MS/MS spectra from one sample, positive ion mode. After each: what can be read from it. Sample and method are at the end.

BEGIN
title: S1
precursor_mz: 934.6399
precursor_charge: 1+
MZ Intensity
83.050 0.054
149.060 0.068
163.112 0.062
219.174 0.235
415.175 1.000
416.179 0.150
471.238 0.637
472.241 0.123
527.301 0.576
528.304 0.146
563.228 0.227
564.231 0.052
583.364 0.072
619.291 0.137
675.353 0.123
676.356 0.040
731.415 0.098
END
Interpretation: [M+NH4]+ of C56H84O10, probably CC(C)(C)c1cc(CCC(=O)OCC(CO)(COC(=O)CCc2cc(C(C)(C)C)c(O)c(C(C)(C)C)c2)COC(=O)CCc2cc(C(C)(C)C)c(O)c(C(C)(C)C)c2)cc(C(C)(C)C)c1O. (p = 0.74). RT 6.3 min.
Annotated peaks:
- 583.364 C35H51O7+
- 527.301 C31H43O7+
- 471.238 C27H35O7+
- 415.175 C23H27O7+
- 219.174 C15H23O+ from *Cc1cc(C(C)(C)C)c(O)c(C(C)(C)C)c1
- 163.112 C11H15O+
- 149.060 C9H9O2+
- 83.050 C5H7O+
Ranked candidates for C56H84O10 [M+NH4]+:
- CC(C)(C)c1cc(CCC(=O)OCC(CO)(COC(=O)CCc2cc(C(C)(C)C)c(O)c(C(C)(C)C)c2)COC(=O)CCc2cc(C(C)(C)C)c(O)c(C(C)(C)C)c2)cc(C(C)(C)C)c1O: 0.74
- something else: 0.26

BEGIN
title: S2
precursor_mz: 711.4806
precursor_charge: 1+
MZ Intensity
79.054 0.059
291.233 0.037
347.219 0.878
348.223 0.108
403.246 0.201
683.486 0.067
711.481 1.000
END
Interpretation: Tentative composition C41H68NaO8+. (p = 0.66). RT 6.4 min.
Annotated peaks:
- 711.481 C41H68NaO8+ (precursor)
- 683.486 C40H68NaO7+ (loss of CO)
- 403.246 C22H36NaO5+
- 347.219 C19H32NaO4+
- 291.233 C19H31O2+
- 79.054 C6H7+

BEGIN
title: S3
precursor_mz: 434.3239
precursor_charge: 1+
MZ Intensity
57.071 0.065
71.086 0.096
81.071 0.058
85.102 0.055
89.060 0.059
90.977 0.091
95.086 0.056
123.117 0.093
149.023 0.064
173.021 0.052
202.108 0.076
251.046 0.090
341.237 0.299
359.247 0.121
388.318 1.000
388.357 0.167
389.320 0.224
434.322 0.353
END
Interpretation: By mass alone: 95.086 C7H11+, 89.060 C4H9O2+, 85.102 C6H13+, 81.071 C6H9+, 71.086 C5H11+, 57.071 C4H9+. RT 6.4 min.

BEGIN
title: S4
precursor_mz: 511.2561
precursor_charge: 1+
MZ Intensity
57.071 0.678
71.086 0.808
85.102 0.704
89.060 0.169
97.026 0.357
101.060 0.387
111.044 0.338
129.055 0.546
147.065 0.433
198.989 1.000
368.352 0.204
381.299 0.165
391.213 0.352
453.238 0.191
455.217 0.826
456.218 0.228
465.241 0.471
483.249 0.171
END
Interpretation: By mass alone: 129.055 C6H9O3+, 111.044 C6H7O2+, 101.060 C5H9O2+, 89.060 C4H9O2+, 85.102 C6H13+, 71.086 C5H11+, 57.071 C4H9+. Commonly read as 89.060 (polyethylene glycol unit), though other structures fit. RT 6.4 min.

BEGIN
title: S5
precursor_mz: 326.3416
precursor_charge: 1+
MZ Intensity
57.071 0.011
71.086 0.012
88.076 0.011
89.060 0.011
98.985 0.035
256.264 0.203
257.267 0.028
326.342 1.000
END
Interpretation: Likely formula C21H43NO ([M+H]+, ion C21H44NO+). Class: Fatty Acyls. (p = 0.96). RT 6.4 min.
Annotated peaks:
- 326.342 C21H44NO+ (precursor)
- 256.264 C16H34NO+ (loss of C5H10)
- 88.076 C4H10NO+
- 71.086 C5H11+
- 57.071 C4H9+
Ranked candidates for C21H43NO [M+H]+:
- amylamine-C16:0, CCCCCCCCCCCCCCCC(=O)NCCCCC: 0.16
- N-(3-methylbutyl)hexadecanamide, CCCCCCCCCCCCCCCC(=O)NCCC(C)C: 0.10
- CCCCCCCCCCCCCCCC(=O)NCC(C)CC (in silico): 0.06
- something else: 0.68

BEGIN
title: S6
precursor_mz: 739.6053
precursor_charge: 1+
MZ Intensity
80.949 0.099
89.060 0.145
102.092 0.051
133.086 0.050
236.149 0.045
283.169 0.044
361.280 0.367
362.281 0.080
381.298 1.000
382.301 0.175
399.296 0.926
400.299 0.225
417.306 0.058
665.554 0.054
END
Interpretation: Composition C42H84NaO8+; not identified further. Much of the strong signal is not assigned to this ion. RT 6.4 min.

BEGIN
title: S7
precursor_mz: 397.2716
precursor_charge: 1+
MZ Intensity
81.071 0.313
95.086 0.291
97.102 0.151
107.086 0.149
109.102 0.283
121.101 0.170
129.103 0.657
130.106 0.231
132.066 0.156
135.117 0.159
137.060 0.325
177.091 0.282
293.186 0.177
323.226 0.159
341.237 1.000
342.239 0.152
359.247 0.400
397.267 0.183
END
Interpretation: By mass alone: 135.117 C10H15+, 132.066 C5H10NO3+, 129.103 C6H13N2O+, 121.101 C9H13+, 109.102 C8H13+, 107.086 C8H11+, 97.102 C7H13+, 95.086 C7H11+, 81.071 C6H9+. RT 6.4 min.

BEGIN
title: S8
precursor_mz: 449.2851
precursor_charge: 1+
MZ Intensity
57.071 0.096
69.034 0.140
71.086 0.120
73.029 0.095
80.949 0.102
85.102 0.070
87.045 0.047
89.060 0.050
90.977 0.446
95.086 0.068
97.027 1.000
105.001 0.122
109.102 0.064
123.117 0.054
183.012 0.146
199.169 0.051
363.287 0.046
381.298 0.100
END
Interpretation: By mass alone: 109.102 C8H13+, 95.086 C7H11+, 85.102 C6H13+, 73.029 C3H5O2+, 71.086 C5H11+, 69.034 C4H5O+, 57.071 C4H9+. RT 6.4 min.

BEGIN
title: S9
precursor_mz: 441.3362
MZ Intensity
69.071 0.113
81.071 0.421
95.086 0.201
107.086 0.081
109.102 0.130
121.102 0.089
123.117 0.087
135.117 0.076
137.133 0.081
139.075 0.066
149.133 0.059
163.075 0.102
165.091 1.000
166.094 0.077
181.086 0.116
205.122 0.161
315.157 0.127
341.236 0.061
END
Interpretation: Likely formula C29H44O3 ([M+H]+, ion C29H45O3+). Class: Prenol lipids. (p = 0.79). RT 6.4 min.
Annotated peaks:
- 205.122 C13H17O2+
- 181.086 C10H13O3+
- 165.091 C10H13O2+
- 163.075 C10H11O2+
- 149.133 C11H17+
- 139.075 C8H11O2+
- 137.133 C10H17+
- 135.117 C10H15+
- 121.102 C9H13+
- 109.102 C8H13+
- 107.086 C8H11+
- 95.086 C7H11+
- 81.071 C6H9+
- 69.071 C5H9+
Ranked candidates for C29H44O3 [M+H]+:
- Vatiquinone, CC(C)=CCCC(C)=CCCC(C)=CCCC(C)(O)CCC1=C(C)C(=O)C(C)=C(C)C1=O: 0.41
- 13'-hydroxy-alpha-tocotrienol, CC(=CCCC(C)=CCCC(C)=CCCC1(C)CCc2c(C)c(O)c(C)c(C)c2O1)CO: 0.13
- CC(C)=CCCC(C)=CCCC(C)=CCCC1(C)CCc2c(CO)c(O)c(C)c(C)c2O1: 0.06
- something else: 0.40

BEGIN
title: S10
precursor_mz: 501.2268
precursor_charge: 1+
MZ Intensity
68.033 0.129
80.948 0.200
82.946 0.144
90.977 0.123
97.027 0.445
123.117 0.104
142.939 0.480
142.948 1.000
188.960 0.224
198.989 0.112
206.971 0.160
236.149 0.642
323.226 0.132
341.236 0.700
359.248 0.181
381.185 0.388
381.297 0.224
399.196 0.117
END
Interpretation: No confident match or formula. RT 6.4 min.

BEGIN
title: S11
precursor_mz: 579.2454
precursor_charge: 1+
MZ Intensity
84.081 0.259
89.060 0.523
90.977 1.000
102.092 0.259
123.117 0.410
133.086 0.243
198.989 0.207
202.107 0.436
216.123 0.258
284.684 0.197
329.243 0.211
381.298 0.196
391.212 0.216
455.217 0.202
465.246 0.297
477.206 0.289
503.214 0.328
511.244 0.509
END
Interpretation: By mass alone: 102.092 C5H12NO+, 89.060 C4H9O2+, 84.081 C5H10N+. Commonly read as 89.060 (polyethylene glycol unit), 84.081 (lysine or pipecolate immonium), though other structures fit. RT 6.4 min.

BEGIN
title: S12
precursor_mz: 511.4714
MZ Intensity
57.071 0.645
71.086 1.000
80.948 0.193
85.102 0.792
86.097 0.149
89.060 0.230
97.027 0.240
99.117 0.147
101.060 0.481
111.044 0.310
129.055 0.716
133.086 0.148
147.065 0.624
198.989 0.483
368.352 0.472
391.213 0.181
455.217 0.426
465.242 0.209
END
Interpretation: By mass alone: 111.044 C6H7O2+, 101.060 C5H9O2+, 99.117 C7H15+, 89.060 C4H9O2+, 86.097 C5H12N+, 85.102 C6H13+, 71.086 C5H11+, 57.071 C4H9+. Commonly read as 89.060 (polyethylene glycol unit), though other structures fit. RT 6.5 min.

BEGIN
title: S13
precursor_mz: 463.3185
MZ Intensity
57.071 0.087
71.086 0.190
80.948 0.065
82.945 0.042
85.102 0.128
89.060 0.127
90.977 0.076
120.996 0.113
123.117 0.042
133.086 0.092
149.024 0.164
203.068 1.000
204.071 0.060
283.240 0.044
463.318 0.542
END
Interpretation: Likely formula C29H44O3 ([M+Na]+, ion C29H44NaO3+). (p = 0.78). RT 6.5 min.
Annotated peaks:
- 463.318 C29H44NaO3+ (precursor)
- 203.068 C10H12NaO3+
- 149.024 C8H5O3+
- 85.102 C6H13+
- 71.086 C5H11+
- 57.071 C4H9+

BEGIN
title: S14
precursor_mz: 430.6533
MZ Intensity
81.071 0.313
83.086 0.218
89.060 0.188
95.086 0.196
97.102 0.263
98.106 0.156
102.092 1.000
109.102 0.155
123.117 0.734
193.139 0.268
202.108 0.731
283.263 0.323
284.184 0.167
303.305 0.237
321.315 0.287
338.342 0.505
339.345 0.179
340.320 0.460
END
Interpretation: By mass alone: 109.102 C8H13+, 102.092 C5H12NO+, 97.102 C7H13+, 95.086 C7H11+, 89.060 C4H9O2+, 83.086 C6H11+, 81.071 C6H9+. Commonly read as 89.060 (polyethylene glycol unit), though other structures fit. RT 6.5 min.

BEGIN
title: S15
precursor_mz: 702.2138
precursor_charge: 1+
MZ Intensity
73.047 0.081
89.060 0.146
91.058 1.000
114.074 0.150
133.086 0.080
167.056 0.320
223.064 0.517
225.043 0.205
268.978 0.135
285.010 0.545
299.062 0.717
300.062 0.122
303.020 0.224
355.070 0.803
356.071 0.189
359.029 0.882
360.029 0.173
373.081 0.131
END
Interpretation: Likely siloxane background ion. (p = 0.95). RT 6.5 min.

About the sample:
Organism or sample type: Mus musculus
Acquired on: Q Exactive Plus
Study design: Neuro-2a cells were exposed to the neonicotinoids imidacloprid and acetamiprid at two doses, alongside untreated controls. Non-targeted lipidomics and metabolomics were used to assess changes in cellular profiles.
This injection: strain: Neuro-2a; material: cells; treatment: imidacloprid
Title: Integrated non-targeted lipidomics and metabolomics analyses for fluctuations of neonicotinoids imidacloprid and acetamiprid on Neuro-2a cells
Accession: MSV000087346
